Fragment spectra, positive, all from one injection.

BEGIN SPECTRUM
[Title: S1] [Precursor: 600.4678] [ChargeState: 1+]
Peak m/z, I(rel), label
600.4677, 0.036, precursor
415.2536, 0.332, C18H39O10+
371.2280, 0.035, 
327.2011, 0.036, 
283.1751, 0.030, 
239.1491, 0.019, 
221.1385, 0.049, C10H21O5+
177.1120, 0.231, C8H17O4+
175.0967, 0.014, 
133.0859, 0.792, C6H13O3+
131.0703, 0.025, 
107.0703, 0.017, 
89.0597, 1.000, C4H9O2+
87.0441, 0.055, C4H7O2+
85.1012, 0.016, 
END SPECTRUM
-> Likely Polidocanol, CCCCCCCCCCCCOCCOCCOCCOCCOCCOCCOCCOCCOCCO or a close isomer (C30H62O10, [M+NH4]+). Class: Organooxygen compounds. (p = 0.86). RT 5.3 min.
Ranked candidates for C30H62O10 [M+NH4]+: 0.86 Polidocanol, CCCCCCCCCCCCOCCOCCOCCOCCOCCOCCOCCOCCOCCO; 0.14 other

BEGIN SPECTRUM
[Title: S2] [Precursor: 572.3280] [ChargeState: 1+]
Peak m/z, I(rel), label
513.3200, 0.011, 
504.3422, 0.625, 
445.2686, 1.000, 
423.2242, 0.112, C21H37NaO5P+
401.2433, 0.011, 
184.0732, 0.188, 
146.9819, 0.080, C2H5NaO4P+
104.1069, 0.840, C5H14NO+
86.0964, 0.181, C5H12N+
END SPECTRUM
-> Ion formula probably C27H52NNaO8P+. This ion alone may not settle the call. (p = 0.51). RT 5.0 min.

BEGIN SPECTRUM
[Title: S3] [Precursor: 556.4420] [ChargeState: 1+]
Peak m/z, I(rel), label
556.4420, 0.018, precursor
497.3011, 0.034, 
371.2277, 0.363, C16H35O9+
327.2010, 0.031, 
283.1750, 0.037, 
239.1487, 0.012, 
221.1384, 0.030, 
195.1228, 0.011, 
177.1122, 0.219, C8H17O4+
133.0859, 0.695, C6H13O3+
131.0704, 0.017, 
107.0705, 0.016, 
104.1069, 0.045, 
89.0598, 1.000, C4H9O2+
87.0442, 0.038, 
85.1014, 0.020, 
END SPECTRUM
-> Likely Octaethylene glycol monododecyl ether, CCCCCCCCCCCCOCCOCCOCCOCCOCCOCCOCCOCCO or a close isomer (C28H58O9, [M+NH4]+). Class: Organooxygen compounds. (p = 0.74). RT 5.3 min.
Ranked candidates for C28H58O9 [M+NH4]+: 0.74 Octaethylene glycol monododecyl ether, CCCCCCCCCCCCOCCOCCOCCOCCOCCOCCOCCOCCO; 0.26 other

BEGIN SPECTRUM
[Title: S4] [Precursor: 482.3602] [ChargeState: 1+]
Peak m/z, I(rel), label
482.3599, 0.240, precursor
184.0731, 0.141, 
124.9997, 0.057, C2H6O4P+
104.1069, 1.000, C5H14NO+
86.0965, 0.091, C5H12N+
END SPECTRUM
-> Probably LPC O-16:0, C24H52NO6P, as [M+H]+. (p = 0.84). RT 5.1 min.

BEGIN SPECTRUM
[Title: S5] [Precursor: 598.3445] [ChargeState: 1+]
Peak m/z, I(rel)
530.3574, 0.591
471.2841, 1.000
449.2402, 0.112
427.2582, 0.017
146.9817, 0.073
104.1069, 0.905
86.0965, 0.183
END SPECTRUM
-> Low-mass fragments fit 104.1069 C5H14NO+, 86.0965 C5H12N+. RT 5.1 min.

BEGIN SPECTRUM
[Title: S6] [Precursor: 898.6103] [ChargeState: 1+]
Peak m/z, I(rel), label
898.6002, 0.053, precursor
881.5728, 0.035, 
415.1931, 0.016, 
335.2581, 0.019, 
317.2483, 0.022, 
291.2317, 0.224, C19H31O2+
273.2209, 0.038, 
255.1589, 0.021, 
247.2060, 0.219, C17H27O+
235.1323, 0.019, 
221.1372, 0.029, 
211.1324, 0.019, 
193.1221, 0.021, 
191.1066, 0.031, 
177.1120, 0.138, C8H17O4+
175.1110, 0.024, 
175.0964, 0.052, C8H15O4+
165.0912, 0.048, C10H13O2+
163.1117, 0.056, C11H15O+
159.1169, 0.025, 
149.0961, 0.063, C10H13O+
147.0802, 0.100, C10H11O+
135.0802, 0.036, 
133.0859, 0.605, C6H13O3+
131.0701, 0.106, C6H11O3+
121.0646, 0.145, C8H9O+
119.0859, 0.018, 
117.0908, 0.041, C6H13O2+
113.0597, 0.023, 
107.0704, 0.023, 
104.1068, 0.033, 
93.0698, 0.029, 
91.0539, 0.022, 
89.0598, 1.000, C4H9O2+
87.0441, 0.331, C4H7O2+
85.1014, 0.182, C6H13+
END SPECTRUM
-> Tentatively CCCCCCCCCc1ccc(OCCOCCOCCOCCOCCOCCOCCOCCOCCOCCOCCOCCOCCOCCOCCO)cc1 or a related isomer (C45H84O16, [M+NH4]+). (p = 0.52). RT 5.3 min.
Ranked candidates for C45H84O16 [M+NH4]+: 0.39 CCCCCCCCCc1ccc(OCCOCCOCCOCCOCCOCCOCCOCCOCCOCCOCCOCCOCCOCCOCCO)cc1; 0.04 CCC(C)CCC(CC)c1ccc(OCCOCCOCCOCCOCCOCCOCCOCCOCCOCCOCCOCCOCCOCCOCCO)cc1; 0.57 other

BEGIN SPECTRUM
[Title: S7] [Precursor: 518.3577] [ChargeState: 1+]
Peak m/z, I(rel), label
518.3575, 0.326, precursor
459.2844, 1.000, C22H45NaO6P+ loss of C3H9N
415.2576, 0.016, 
146.9816, 0.075, C2H5NaO4P+
104.1069, 0.847, C5H14NO+
86.0965, 0.170, C5H12N+
END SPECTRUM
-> Probably LPC O-17:0, C25H54NO6P, as [M+Na]+. (p = 0.74). RT 5.2 min.

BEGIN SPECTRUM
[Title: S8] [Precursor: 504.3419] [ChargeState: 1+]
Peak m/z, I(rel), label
504.3423, 0.278, precursor
445.2687, 1.000, C21H43NaO6P+ loss of C3H9N
401.2426, 0.015, 
146.9816, 0.073, C2H5NaO4P+
104.1069, 0.842, C5H14NO+
86.0965, 0.177, C5H12N+
END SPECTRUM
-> A weak lead: LPC O-16:0, C24H52NO6P, [M+Na]+. (p = 0.64). RT 5.0 min.

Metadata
Species: Tunicata
MS platform: 6545 Q-TOF LC/MS
Preparation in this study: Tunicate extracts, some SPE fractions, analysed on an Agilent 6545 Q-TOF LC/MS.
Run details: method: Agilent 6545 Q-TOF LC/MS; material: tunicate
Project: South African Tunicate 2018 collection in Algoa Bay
